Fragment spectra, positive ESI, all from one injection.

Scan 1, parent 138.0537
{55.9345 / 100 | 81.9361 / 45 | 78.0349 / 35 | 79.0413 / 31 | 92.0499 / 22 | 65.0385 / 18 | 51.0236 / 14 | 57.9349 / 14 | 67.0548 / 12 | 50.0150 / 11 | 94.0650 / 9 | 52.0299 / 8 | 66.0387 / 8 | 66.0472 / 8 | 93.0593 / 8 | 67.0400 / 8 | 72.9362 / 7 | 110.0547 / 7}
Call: Composition C7H8NO2+; not identified further. Some main peaks are unassigned, so the spectrum may be mixed. Retention 4.1 min.

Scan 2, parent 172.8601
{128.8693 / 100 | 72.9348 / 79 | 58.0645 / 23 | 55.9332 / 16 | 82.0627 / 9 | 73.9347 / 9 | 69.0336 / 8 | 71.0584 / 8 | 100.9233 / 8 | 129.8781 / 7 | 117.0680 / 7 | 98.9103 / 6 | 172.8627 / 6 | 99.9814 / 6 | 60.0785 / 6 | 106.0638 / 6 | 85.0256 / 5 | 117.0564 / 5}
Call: Likely inorganic or metal-containing ion. A better scan would help confirm this. Estimated probability 0.78. Retention 4.1 min.

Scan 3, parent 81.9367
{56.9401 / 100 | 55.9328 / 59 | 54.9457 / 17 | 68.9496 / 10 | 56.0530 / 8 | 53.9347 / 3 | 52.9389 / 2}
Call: Likely inorganic or metal-containing ion. Estimated probability 0.80. Retention 4.5 min.

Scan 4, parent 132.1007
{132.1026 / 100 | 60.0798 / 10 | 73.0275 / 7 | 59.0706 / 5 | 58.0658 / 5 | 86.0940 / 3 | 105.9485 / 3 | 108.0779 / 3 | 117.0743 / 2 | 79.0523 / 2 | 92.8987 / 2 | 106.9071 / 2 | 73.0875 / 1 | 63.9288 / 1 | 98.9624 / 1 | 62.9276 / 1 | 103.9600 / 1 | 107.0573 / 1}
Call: C6H14NO2+; most likely C6H13NO2 as [M+H]+. No structure assigned. Retention 4.0 min.

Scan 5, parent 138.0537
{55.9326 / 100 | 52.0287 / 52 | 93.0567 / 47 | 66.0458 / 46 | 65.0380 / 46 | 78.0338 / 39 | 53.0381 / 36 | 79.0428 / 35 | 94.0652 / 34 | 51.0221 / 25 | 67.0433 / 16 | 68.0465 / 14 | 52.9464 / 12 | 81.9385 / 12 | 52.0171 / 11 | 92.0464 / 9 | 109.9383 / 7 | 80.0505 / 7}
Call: Composition C7H8NO2+; not identified further. Likely class: Pyridines and derivatives. Estimated probability 1.00. Retention 4.5 min.
Fragment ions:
- 94.0652 C6H8N+ loss of CO2
- 80.0505 C5H6N+ loss of C2H2O2
- 78.0338 C5H4N+ loss of C2H4O2
- 65.0380 C5H5+ loss of C2H3NO2
- 53.0381 C4H5+ loss of C3H3NO2
- 52.0171 C3H2N+ loss of C4H6O2
- 51.0221 C4H3+ loss of C3H5NO2

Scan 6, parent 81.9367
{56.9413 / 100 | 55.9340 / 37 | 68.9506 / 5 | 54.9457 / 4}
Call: Likely inorganic or metal-containing ion. Estimated probability 0.80. Retention 4.1 min.

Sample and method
Source: Antarctic bacteria
Acquired on: Agilent QTOF
Sample metadata: treatment: untreated control; medium: IMA
Study: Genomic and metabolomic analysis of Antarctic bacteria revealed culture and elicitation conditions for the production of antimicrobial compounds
